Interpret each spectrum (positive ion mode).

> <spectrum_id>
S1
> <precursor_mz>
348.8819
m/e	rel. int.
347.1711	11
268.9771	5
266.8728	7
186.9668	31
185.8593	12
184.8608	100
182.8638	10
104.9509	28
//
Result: Reads as inorganic or metal-containing ion. Estimated probability 0.80. Retention time: 441 s.

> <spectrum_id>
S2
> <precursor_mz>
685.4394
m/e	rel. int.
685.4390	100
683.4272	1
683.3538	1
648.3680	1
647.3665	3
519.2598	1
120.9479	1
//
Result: Tentative composition C42H63NaO4P+. Another ion of the same compound would help confirm this. Retention time: 467 s.

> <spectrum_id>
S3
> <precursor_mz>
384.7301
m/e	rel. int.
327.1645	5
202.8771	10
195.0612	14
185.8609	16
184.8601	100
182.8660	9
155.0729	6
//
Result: Reads as inorganic or metal-containing ion. Estimated probability 0.80. Retention time: 402 s.

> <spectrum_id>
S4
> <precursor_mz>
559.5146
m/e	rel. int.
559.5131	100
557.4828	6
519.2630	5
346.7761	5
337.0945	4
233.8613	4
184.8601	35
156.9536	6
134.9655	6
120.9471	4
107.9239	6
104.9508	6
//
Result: Reads as inorganic or metal-containing ion. This scan alone may not settle the call. Estimated probability 0.77. Retention time: 445 s.

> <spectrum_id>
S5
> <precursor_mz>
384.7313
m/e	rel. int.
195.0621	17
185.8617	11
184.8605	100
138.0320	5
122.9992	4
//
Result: Reads as inorganic or metal-containing ion. This scan alone may not settle the call. Estimated probability 0.72. Retention time: 393 s.

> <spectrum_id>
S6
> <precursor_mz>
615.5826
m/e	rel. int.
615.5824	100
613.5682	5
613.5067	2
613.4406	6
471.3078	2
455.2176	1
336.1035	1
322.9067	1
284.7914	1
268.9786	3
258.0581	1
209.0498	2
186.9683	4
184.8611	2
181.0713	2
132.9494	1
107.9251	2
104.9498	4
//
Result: Reads as inorganic or metal-containing ion. This scan alone may not settle the call. Estimated probability 0.69. Retention time: 467 s.

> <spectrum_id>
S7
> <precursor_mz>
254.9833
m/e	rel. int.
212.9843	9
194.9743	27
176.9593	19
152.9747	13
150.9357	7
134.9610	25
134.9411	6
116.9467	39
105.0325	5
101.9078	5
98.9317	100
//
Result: Reads as inorganic or metal-containing ion. Estimated probability 0.80. Retention time: 304 s.

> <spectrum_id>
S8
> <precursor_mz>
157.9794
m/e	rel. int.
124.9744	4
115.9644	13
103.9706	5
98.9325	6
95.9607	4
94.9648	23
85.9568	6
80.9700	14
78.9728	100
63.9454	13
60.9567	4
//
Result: Reads as inorganic or metal-containing ion. Estimated probability 0.80. Retention time: 316 s.

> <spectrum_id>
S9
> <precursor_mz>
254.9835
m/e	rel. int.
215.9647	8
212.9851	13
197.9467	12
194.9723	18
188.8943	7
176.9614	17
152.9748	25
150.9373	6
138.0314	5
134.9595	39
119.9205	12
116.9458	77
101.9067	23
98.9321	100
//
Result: Reads as inorganic or metal-containing ion. Estimated probability 0.80. Retention time: 289 s.

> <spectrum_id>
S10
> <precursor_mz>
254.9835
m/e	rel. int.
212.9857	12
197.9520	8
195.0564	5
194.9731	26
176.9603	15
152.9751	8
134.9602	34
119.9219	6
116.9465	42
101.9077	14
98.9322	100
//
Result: Reads as inorganic or metal-containing ion. Estimated probability 0.80. Retention time: 300 s.

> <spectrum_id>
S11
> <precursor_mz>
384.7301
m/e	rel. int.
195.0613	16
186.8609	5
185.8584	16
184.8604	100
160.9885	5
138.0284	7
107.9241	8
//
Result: Reads as inorganic or metal-containing ion. Estimated probability 0.80. Retention time: 383 s.

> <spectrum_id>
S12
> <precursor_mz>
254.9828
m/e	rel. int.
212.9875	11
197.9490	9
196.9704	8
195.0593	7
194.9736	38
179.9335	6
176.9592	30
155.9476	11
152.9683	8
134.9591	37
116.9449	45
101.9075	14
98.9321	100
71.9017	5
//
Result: Reads as inorganic or metal-containing ion. Estimated probability 0.80. Retention time: 291 s.

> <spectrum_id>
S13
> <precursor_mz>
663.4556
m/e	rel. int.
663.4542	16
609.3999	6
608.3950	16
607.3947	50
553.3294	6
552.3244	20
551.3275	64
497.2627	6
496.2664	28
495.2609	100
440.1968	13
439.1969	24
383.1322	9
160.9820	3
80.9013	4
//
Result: Tentative composition C42H64O4P+. Another ion of the same compound would help confirm this. Some main peaks are unassigned, so the spectrum may be mixed. Retention time: 504 s.

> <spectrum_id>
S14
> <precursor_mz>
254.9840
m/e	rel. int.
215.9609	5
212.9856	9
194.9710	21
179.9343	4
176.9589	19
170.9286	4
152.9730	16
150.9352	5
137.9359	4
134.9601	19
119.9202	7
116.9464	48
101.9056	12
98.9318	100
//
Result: Reads as inorganic or metal-containing ion. Estimated probability 0.80. Retention time: 294 s.

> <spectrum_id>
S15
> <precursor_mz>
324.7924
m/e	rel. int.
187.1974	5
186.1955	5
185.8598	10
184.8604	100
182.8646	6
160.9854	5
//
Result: Reads as inorganic or metal-containing ion. Estimated probability 0.80. Retention time: 410 s.

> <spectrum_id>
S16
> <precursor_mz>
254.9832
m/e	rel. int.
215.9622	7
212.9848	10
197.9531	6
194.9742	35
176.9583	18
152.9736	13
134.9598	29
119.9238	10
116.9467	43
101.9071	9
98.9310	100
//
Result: Reads as inorganic or metal-containing ion. Estimated probability 0.80. Retention time: 308 s.

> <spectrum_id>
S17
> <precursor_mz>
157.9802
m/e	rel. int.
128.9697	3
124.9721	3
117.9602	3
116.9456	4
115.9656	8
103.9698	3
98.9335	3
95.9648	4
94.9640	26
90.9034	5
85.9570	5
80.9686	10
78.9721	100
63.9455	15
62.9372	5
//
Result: Reads as inorganic or metal-containing ion. Estimated probability 0.80. Retention time: 293 s.

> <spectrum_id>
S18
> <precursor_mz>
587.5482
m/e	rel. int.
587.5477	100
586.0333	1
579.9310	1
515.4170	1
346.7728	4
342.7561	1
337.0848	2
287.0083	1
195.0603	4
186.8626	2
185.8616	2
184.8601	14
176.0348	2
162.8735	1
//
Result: Reads as inorganic or metal-containing ion. This scan alone may not settle the call. Estimated probability 0.78. Retention time: 417 s.

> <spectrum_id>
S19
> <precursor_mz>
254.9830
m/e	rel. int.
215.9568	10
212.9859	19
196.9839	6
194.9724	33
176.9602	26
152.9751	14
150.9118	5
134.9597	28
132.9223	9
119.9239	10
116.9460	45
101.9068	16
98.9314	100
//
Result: Reads as inorganic or metal-containing ion. Estimated probability 0.80. Retention time: 305 s.

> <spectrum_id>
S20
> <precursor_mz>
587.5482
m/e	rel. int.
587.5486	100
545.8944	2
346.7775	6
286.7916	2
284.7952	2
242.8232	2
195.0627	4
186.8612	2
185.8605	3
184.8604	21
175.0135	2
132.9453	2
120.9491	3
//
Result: Reads as inorganic or metal-containing ion. Estimated probability 0.80. Retention time: 415 s.

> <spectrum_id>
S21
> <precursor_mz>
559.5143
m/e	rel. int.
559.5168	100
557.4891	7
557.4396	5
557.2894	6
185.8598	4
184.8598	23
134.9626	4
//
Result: Reads as inorganic or metal-containing ion. This scan alone may not settle the call. Estimated probability 0.69. Retention time: 442 s.

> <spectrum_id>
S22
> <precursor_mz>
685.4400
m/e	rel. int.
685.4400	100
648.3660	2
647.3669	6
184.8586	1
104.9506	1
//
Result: Tentative composition C42H63NaO4P+. Another ion of the same compound would help confirm this. Retention time: 465 s.

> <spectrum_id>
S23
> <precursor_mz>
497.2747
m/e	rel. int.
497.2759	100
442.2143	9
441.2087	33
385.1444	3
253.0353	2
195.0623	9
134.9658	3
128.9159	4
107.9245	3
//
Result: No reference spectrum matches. Formula candidates: C24H42NaO9+, score 0.24. Precursor loses C4H8 to 441.2087. Retention time: 332 s.

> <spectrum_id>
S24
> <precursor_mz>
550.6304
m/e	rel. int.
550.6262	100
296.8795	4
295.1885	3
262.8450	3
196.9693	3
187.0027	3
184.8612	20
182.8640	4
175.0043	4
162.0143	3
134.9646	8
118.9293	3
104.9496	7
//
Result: Tentative composition C38H80N+. Retention time: 447 s.

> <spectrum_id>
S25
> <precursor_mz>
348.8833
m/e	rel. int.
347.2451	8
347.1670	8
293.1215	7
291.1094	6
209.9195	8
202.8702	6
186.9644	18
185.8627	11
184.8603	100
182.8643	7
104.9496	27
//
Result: Reads as inorganic or metal-containing ion. Estimated probability 0.80. Retention time: 433 s.

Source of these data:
Acquired on: impact HD
Preparation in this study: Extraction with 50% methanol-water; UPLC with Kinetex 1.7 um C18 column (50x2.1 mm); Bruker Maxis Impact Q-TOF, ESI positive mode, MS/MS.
Run type: pooled QC
Study: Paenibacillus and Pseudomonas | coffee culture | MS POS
Keywords: Coffee, Microbial culture
Repository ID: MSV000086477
